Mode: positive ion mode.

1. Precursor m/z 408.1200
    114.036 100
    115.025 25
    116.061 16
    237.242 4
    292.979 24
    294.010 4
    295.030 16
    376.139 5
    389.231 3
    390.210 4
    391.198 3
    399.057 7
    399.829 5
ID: Tentative formulas, best first: C16H21F3N3O4S+, score 0.89. The first would be C16H20F3N3O4S as [M+H]+. RT 2.4 min.

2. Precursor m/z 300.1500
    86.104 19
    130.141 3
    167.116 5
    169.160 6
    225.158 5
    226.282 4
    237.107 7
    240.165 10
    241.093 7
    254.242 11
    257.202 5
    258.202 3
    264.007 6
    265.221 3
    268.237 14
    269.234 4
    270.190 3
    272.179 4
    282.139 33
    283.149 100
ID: Mass differences fit H2O to 282.139. Fragments with one fitting formula: 169.160 C11H21O+. RT 3.5 min.

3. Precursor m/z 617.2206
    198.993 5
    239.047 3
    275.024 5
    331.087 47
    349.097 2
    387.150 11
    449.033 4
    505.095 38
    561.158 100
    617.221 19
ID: Mass differences fit C4H8 to 561.158. Tentative formulas, best first: C29H38NaO13+, score 0.63. The first would be C29H38O13 as [M+Na]+. Under C29H38NaO13+: peaks explained: 561.158 C25H30NaO13+, 505.095 C21H22NaO13+, 387.150 C14H27O12+, 331.087 C10H19O12+, 275.024 C6H11O12+. RT 6.2 min.

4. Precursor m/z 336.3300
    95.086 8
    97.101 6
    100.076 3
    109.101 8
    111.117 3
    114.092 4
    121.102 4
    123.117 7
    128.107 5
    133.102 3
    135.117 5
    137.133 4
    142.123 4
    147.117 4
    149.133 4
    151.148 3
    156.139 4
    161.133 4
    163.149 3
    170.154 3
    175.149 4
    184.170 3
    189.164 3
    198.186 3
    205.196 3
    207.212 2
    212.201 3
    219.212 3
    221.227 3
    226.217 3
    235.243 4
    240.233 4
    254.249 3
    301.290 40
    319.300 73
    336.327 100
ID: Fragments with one fitting formula: 135.117 C10H15+, 128.107 C7H14NO+, 123.117 C9H15+, 121.102 C9H13+, 114.092 C6H12NO+, 109.101 C8H13+, 97.101 C7H13+, 95.086 C7H11+. RT 7.5 min.

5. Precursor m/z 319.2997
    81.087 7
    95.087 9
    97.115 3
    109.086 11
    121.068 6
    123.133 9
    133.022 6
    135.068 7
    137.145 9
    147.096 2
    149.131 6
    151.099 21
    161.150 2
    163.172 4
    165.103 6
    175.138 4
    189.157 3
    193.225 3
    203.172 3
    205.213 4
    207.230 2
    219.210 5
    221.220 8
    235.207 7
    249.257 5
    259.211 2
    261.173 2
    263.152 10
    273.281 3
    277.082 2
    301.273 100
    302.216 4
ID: Composition C22H39O+; not identified further. A better scan would help confirm this. Some main peaks are unassigned, so the spectrum may be mixed. RT 7.7 min.

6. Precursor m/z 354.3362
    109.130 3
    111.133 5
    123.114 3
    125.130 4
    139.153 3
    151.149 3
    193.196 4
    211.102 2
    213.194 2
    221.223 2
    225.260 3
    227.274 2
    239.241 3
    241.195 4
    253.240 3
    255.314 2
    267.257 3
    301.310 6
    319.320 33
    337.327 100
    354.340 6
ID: Composition C22H44NO2+; not identified further. A better scan would help confirm this. Some main peaks are unassigned, so the spectrum may be mixed. RT 8.5 min.

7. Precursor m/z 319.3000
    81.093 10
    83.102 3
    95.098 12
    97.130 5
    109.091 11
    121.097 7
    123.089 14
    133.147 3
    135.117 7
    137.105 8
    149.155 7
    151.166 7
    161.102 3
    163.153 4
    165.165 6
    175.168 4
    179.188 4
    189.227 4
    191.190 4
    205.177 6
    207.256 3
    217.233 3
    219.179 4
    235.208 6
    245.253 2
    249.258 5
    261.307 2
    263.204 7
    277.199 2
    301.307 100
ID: Composition C22H39O+; not identified further. A better scan would help confirm this. Some main peaks are unassigned, so the spectrum may be mixed. RT 12.3 min.

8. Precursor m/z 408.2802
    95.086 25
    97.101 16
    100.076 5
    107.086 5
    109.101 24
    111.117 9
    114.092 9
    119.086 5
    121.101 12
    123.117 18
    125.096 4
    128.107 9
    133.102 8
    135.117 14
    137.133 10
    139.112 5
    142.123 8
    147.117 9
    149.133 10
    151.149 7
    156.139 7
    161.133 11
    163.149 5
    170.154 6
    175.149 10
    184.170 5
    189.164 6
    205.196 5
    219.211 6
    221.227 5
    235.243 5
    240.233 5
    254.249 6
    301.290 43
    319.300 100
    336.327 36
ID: Fragments with one fitting formula: 170.154 C10H20NO+, 163.149 C12H19+, 161.133 C12H17+, 156.139 C9H18NO+, 151.149 C11H19+, 149.133 C11H17+, 147.117 C11H15+, 142.123 C8H16NO+, 139.112 C9H15O+, 137.133 C10H17+, 135.117 C10H15+, 133.102 C10H13+, 128.107 C7H14NO+, 123.117 C9H15+, 121.101 C9H13+, 114.092 C6H12NO+, 111.117 C8H15+, 109.101 C8H13+, 100.076 C5H10NO+, 97.101 C7H13+, 95.086 C7H11+. RT 12.7 min.

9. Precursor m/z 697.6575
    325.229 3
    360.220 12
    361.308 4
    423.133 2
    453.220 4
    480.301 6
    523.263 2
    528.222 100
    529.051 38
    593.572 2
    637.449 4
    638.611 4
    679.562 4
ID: Composition C44H86N2NaO2+; not identified further. This ion alone may not settle the call. Some main peaks are unassigned, so the spectrum may be mixed. RT 13.8 min.

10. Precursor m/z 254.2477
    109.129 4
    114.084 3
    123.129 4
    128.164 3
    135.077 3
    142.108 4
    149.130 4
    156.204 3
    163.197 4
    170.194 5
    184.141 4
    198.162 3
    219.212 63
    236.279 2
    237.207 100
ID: Composition C16H32NO+; not identified further. A better scan would help confirm this. RT 13.8 min.

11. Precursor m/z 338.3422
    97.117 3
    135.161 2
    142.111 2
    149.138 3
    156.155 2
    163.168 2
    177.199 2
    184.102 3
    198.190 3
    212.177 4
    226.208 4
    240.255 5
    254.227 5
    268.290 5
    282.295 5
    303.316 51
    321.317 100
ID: Best ion formula, uncertain: C22H44NO+. (p = 0.86). RT 15.9 min.
Fragment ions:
321.317: C22H41O+ loss of NH3

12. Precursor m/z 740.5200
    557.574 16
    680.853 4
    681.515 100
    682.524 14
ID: Best ion formula, uncertain: C39H76NNaO8P+. RT 17.6 min.

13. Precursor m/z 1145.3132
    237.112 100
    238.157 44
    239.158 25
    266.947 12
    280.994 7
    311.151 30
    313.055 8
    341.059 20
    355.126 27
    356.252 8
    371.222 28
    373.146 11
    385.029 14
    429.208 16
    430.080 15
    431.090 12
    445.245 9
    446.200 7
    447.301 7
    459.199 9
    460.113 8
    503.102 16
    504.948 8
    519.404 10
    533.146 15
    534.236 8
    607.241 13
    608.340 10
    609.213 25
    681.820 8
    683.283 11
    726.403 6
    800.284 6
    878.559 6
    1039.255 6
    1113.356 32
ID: Best ion formula, uncertain: C56H57O26+. (p = 0.59). RT 24.8 min.
Fragment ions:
237.112: C13H17O4+
238.157: C14H22O3+•
266.947: C2H3O15+
311.151: C16H23O6+
313.055: C13H13O9+
371.222: C23H31O4+
429.208: C28H29O4+
445.245: C22H37O9+
503.102: C20H23O15+
1039.255: C52H47O23+ loss of C4H10O3

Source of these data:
Organism: Homo sapiens
Instrument: LTQ Velos ETD
This injection: clinical group: reference population, no known metabolic disease; material: cerebrospinal fluid; method: LC-MS/MS lipidomics, positive mode
Dataset: Undiagnosed Disease Network Study Results, CSF lipidomics and metabolomics
